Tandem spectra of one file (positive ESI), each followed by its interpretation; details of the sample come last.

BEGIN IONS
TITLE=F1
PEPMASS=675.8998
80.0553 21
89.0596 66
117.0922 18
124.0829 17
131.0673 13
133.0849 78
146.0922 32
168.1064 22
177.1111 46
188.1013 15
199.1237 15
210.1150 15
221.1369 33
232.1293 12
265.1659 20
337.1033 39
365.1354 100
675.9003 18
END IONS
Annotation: By mass alone: 117.0922 C6H13O2+, 89.0596 C4H9O2+. RT 246 s.

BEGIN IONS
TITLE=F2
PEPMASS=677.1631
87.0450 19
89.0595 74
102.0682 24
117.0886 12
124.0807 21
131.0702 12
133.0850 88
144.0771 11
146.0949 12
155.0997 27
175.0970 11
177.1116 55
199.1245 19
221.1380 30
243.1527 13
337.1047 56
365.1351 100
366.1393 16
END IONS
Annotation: By mass alone: 89.0595 C4H9O2+, 87.0450 C4H7O2+. RT 247 s.

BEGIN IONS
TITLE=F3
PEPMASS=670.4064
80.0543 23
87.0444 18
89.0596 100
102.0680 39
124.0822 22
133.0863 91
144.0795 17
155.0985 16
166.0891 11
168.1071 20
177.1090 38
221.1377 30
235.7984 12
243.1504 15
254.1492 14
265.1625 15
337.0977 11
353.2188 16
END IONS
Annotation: By mass alone: 89.0596 C4H9O2+, 87.0444 C4H7O2+. RT 246 s.

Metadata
Organism: Homo sapiens
MS platform: impact
This injection: method: C18 reverse phase, ESI positive, Maxis Impact HD; time: day 6; material: feces; clinical group: healthy; extract: ethanol-water (9:1)
Dataset: Malawi Legume Study
